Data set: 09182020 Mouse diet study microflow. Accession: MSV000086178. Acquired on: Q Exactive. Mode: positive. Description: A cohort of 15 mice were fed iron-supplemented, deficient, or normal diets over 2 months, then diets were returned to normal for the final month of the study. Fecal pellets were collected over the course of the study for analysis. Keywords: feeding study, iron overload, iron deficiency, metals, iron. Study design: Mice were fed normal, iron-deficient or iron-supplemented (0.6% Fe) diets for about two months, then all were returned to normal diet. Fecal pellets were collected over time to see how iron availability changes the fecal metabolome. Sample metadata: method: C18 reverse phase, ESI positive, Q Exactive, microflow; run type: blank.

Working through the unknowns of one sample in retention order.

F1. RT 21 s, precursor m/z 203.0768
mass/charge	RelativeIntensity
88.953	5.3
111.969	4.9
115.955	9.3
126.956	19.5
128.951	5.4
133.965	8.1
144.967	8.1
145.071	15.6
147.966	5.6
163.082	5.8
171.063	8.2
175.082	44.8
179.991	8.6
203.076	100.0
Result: Precursor loses CO to 175.082. No formula scored well. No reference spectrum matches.

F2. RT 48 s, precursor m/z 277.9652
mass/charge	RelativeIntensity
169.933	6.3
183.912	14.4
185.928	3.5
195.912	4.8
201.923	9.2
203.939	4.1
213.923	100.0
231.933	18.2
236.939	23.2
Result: Reads as inorganic or metal-containing ion.

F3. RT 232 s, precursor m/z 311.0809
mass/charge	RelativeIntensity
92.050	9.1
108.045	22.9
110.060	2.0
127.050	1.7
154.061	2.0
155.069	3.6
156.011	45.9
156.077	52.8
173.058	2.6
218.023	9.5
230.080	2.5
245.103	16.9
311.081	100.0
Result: [M+H]+ of C12H14N4O4S, probably Sulfadimethoxine, COc1cc(NS(=O)(=O)c2ccc(N)cc2)nc(OC)n1. Likely class: Benzene and substituted derivatives.
Candidates for C12H14N4O4S [M+H]+, with the chance of each: Sulfadimethoxine, COc1cc(NS(=O)(=O)c2ccc(N)cc2)nc(OC)n1, p=0.79; sulphamoprine, COc1cc(OC)nc(NS(=O)(=O)c2ccc(N)cc2)n1, p=0.09; Sulfadoxine, COc1ncnc(NS(=O)(=O)c2ccc(N)cc2)c1OC, p=0.05; something else, p=0.07
Assigned peaks: 92.050 C6H6N+; 108.045 C6H6NO+; 156.011 C6H6NO2S+; 156.077 C6H10N3O2+; 218.023 C6H8N3O4S+; 245.103 C12H13N4O2+; 311.081 precursor

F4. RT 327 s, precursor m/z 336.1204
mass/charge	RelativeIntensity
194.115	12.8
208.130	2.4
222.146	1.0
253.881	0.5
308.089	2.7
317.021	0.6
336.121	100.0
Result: Ion formula C18H19NNaO4+; adduct and structure open. Another ion of the same compound would help confirm this.

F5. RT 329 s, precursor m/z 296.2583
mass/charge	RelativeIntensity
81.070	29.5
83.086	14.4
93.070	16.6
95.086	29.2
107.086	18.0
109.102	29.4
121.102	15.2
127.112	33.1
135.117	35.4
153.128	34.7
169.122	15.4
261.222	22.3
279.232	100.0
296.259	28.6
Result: Ion formula C18H34NO2+; adduct and structure open.
Assigned peaks: 81.070 C6H9+; 83.086 C6H11+; 93.070 C7H9+; 95.086 C7H11+; 107.086 C8H11+; 109.102 C8H13+; 121.102 C9H13+; 127.112 C8H15O+; 135.117 C10H15+; 153.128 C10H17O+; 169.122 C10H17O2+; 261.222 C18H29O+; 296.259 precursor

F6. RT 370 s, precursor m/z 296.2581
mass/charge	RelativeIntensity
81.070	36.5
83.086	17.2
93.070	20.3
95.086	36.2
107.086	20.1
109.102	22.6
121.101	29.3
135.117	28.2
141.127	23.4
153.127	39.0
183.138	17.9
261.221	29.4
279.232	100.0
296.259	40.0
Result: Ion formula C18H34NO2+; adduct and structure open.
Assigned peaks: 81.070 C6H9+; 83.086 C6H11+; 93.070 C7H9+; 95.086 C7H11+; 107.086 C8H11+; 109.102 C8H13+; 121.101 C9H13+; 135.117 C10H15+; 141.127 C9H17O+; 153.127 C10H17O+; 183.138 C11H19O2+; 296.259 precursor

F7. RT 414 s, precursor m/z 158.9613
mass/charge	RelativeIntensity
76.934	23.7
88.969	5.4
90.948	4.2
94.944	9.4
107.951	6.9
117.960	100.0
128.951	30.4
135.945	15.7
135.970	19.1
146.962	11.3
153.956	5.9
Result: Reads as inorganic or metal-containing ion.

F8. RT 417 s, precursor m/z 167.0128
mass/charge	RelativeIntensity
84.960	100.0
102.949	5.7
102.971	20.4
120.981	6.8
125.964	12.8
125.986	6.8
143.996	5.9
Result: Reads as inorganic or metal-containing ion.

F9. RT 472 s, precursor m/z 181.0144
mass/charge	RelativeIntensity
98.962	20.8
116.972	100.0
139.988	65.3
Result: Reads as inorganic or metal-containing ion.

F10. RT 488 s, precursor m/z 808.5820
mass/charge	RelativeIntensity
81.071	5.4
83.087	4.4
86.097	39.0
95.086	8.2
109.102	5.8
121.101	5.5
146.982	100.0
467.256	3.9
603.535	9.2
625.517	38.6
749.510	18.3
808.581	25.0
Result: Ion C44H84NNaO8P+, likely [M+Na]+ of C44H84NO8P; structure open. Likely class: Glycerophospholipids.
Assigned peaks: 81.071 C6H9+; 83.087 C6H11+; 86.097 C5H12N+; 95.086 C7H11+; 109.102 C8H13+; 121.101 C9H13+; 146.982 C2H5NaO4P+; 603.535 C37H72NaO4+; 749.510 C41H75NaO8P+; 808.581 precursor
